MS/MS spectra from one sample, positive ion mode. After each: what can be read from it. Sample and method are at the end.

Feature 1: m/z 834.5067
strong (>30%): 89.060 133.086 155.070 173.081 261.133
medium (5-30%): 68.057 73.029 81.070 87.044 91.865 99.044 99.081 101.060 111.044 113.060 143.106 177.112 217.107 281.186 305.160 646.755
Small ions: 155.070 C8H11O3+, 133.086 C6H13O3+, 89.060 C4H9O2+. Often a marker: 133.086 (polyethylene glycol unit), 89.060 (polyethylene glycol unit); isomers are possible. Eluted at 281 s.

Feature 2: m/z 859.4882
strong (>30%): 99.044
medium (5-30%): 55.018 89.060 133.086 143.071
Small ions: 133.086 C6H13O3+, 99.044 C5H7O2+, 89.060 C4H9O2+. Often a marker: 89.060 (polyethylene glycol unit); isomers are possible. Eluted at 346 s.

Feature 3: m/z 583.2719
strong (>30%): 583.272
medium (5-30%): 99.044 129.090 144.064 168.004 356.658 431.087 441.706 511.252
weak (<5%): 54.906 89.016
Tentative composition C27H44NaO12+. Eluted at 352 s.

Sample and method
Source given for the study: environmental samples
Mass spectrometer: Q Exactive
This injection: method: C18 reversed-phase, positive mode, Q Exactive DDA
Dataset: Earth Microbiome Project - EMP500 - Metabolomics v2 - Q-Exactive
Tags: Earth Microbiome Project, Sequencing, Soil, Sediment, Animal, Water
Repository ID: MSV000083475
